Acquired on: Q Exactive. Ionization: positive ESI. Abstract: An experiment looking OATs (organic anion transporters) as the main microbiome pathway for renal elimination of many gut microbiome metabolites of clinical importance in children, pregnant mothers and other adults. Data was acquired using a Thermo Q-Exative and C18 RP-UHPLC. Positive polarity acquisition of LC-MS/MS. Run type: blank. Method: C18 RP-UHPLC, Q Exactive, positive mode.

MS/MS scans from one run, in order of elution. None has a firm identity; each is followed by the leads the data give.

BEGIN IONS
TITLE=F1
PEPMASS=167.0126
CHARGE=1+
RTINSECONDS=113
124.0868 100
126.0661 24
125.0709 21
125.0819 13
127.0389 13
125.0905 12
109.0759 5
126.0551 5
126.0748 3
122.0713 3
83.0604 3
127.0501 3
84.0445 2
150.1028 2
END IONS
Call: No formula scored well. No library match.

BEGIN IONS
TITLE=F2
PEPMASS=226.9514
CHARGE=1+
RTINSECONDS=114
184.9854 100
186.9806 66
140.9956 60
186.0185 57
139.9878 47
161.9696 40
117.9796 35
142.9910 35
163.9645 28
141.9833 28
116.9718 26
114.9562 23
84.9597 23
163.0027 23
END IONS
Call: Likely inorganic or metal-containing ion.

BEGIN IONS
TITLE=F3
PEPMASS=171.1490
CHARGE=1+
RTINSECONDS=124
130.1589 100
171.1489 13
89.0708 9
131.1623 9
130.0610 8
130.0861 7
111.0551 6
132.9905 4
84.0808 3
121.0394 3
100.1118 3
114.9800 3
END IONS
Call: Tentative composition C9H19N2O+. This spectrum alone may not be enough to confirm it. Much of the strong signal is not assigned to this ion.

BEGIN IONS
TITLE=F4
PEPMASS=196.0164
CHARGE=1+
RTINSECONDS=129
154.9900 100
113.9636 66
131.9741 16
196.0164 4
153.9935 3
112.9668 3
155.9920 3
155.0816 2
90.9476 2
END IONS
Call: Likely inorganic or metal-containing ion.

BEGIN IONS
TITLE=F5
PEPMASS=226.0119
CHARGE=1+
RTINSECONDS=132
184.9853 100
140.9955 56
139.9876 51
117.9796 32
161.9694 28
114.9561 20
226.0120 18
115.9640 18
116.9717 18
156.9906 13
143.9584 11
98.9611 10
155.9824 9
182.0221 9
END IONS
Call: Likely inorganic or metal-containing ion.

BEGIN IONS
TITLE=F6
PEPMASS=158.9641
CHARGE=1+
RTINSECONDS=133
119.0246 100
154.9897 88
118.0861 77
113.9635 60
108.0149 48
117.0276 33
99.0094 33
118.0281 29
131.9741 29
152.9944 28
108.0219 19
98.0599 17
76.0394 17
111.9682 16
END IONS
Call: No formula scored well. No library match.

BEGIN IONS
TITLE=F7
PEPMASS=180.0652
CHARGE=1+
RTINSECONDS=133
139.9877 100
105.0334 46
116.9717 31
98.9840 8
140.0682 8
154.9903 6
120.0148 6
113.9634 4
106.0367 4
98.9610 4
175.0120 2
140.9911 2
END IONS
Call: Ion formula C9H10NO3+; adduct and structure open. Much of the strong signal is not assigned to this ion.

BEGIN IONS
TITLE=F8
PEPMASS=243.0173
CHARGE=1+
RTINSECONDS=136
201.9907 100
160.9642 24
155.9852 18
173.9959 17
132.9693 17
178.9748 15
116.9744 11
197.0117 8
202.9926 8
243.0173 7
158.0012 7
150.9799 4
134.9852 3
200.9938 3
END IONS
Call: Likely inorganic or metal-containing ion.

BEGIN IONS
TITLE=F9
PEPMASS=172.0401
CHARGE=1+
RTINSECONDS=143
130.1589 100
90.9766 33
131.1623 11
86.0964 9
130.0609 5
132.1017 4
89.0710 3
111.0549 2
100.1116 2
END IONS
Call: No formula scored well. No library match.

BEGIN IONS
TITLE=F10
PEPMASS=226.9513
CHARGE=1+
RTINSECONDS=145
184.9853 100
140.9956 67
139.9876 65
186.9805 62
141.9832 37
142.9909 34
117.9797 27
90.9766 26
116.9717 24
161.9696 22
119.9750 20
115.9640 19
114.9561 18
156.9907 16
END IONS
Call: Likely inorganic or metal-containing ion.

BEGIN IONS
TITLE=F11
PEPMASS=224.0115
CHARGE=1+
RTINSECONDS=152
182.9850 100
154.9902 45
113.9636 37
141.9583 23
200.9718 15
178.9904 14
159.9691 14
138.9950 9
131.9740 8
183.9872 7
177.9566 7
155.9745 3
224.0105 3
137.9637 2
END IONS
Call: Likely inorganic or metal-containing ion.

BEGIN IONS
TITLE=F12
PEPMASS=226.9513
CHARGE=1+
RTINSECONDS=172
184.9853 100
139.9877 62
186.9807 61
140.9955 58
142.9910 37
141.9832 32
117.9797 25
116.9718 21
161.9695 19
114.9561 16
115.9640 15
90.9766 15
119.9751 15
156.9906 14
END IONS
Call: Likely inorganic or metal-containing ion.

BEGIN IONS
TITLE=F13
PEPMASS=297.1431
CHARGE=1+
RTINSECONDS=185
297.1435 100 precursor
256.9142 21
126.0546 20 C6H8NO2+
84.0808 19 C5H10N+
130.0867 7 C6H12NO2+
256.2627 6
233.9000 6
294.7741 4
126.0916 4 C7H12NO+
111.8767 3
END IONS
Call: Ion C14H21N2O5+, likely [M+H]+ of C14H20N2O5; structure open. This scan alone may not settle the call.
Ranked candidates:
- CC(=O)NC(CCCCn1ccc(=O)c(O)c1C)C(=O)O as [M+H]+ (in silico), p=0.05
- CC(=O)NC(CCCC[n+]1cc(O)cc(CO)c1)C(=O)O as [M]+, p=0.05
- CC(=O)NC(CCCCn1cc(O)c(=O)cc1C)C(=O)O as [M+H]+ (in silico), p=0.04
- something else, p=0.86

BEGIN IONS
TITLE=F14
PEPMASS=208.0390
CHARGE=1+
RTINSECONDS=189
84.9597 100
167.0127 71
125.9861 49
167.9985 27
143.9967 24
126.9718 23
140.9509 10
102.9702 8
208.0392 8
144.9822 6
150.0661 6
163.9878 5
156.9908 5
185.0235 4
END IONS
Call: Probably not a sample metabolite as such: calcium adduct ion, CaC7H10N3O2+.

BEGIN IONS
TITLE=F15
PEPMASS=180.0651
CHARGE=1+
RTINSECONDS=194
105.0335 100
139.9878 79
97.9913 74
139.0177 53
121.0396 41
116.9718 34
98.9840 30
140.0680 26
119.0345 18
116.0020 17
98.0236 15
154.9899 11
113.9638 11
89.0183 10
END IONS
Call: Likely Hippuric acid, O=C(O)CNC(=O)c1ccccc1 or a close isomer (C9H9NO3, [M+H]+). Much of the strong signal is not assigned to this ion.

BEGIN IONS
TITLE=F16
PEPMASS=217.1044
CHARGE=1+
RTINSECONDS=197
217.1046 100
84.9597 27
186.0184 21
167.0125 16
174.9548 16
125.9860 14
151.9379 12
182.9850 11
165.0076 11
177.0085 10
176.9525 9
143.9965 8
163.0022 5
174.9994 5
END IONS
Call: Likely inorganic or metal-containing ion. This scan alone may not settle the call.

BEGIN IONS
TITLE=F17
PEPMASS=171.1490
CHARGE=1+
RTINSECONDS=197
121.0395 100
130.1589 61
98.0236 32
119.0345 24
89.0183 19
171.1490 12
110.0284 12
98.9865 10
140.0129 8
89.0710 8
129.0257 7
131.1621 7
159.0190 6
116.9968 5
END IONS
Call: Tentative composition C9H19N2O+. This spectrum alone may not be enough to confirm it. Much of the strong signal is not assigned to this ion.

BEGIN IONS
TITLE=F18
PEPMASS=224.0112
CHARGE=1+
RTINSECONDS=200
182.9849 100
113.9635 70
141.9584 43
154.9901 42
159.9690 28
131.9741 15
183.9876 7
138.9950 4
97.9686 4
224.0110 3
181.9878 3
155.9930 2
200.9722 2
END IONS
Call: Likely inorganic or metal-containing ion.

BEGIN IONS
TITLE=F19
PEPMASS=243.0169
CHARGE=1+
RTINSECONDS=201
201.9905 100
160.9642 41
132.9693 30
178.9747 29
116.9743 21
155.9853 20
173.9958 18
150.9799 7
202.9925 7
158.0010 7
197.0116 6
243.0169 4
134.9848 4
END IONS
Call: Likely inorganic or metal-containing ion.

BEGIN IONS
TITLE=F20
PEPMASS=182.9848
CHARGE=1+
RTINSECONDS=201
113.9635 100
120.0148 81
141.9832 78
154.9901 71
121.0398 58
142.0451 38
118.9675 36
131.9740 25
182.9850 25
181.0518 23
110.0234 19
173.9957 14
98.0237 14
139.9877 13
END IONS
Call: Likely inorganic or metal-containing ion. This scan alone may not settle the call.

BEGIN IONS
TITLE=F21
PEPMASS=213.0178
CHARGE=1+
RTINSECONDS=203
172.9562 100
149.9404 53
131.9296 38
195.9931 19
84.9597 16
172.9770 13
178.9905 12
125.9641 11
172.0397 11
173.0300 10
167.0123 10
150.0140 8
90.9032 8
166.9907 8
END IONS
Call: Likely inorganic or metal-containing ion.

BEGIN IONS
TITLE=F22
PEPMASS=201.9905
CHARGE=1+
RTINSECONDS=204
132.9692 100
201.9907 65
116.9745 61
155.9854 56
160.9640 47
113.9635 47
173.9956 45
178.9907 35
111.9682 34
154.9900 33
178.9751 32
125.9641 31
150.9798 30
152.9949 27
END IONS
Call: Likely inorganic or metal-containing ion.

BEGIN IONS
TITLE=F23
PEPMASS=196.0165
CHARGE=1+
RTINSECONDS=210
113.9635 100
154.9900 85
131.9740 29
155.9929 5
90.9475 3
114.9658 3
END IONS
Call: Likely inorganic or metal-containing ion.

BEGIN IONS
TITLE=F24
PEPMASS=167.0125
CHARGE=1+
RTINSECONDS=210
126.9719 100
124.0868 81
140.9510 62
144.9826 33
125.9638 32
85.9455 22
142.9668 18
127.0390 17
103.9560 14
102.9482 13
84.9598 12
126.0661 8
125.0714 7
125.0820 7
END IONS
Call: Probably not a sample metabolite as such: iron adduct ion, FeC5H12ONa+.

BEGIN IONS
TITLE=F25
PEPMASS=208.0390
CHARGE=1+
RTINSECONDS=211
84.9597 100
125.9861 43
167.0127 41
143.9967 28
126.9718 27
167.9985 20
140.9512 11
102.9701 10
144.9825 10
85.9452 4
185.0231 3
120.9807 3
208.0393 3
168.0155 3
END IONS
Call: Probably not a sample metabolite as such: calcium adduct ion, CaC7H10N3O2+.

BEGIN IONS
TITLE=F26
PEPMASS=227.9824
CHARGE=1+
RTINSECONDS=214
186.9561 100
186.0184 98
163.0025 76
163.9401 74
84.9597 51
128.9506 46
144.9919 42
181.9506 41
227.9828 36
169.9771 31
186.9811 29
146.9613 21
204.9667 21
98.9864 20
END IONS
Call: Likely inorganic or metal-containing ion.

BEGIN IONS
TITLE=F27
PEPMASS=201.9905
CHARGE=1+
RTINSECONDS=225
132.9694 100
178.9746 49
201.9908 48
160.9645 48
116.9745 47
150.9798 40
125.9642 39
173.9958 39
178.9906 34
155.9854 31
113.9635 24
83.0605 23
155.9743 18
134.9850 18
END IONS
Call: Likely inorganic or metal-containing ion.

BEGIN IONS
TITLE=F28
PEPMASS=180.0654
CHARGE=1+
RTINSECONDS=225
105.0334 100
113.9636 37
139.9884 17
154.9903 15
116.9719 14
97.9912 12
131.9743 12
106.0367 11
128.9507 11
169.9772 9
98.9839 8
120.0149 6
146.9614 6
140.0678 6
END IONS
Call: Ion formula C9H10NO3+; adduct and structure open. Much of the strong signal is not assigned to this ion.

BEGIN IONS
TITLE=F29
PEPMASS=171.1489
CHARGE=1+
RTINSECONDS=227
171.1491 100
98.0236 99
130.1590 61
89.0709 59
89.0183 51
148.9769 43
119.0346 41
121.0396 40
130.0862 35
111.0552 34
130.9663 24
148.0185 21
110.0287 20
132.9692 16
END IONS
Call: Tentative composition C9H19N2O+. This spectrum alone may not be enough to confirm it. Much of the strong signal is not assigned to this ion.
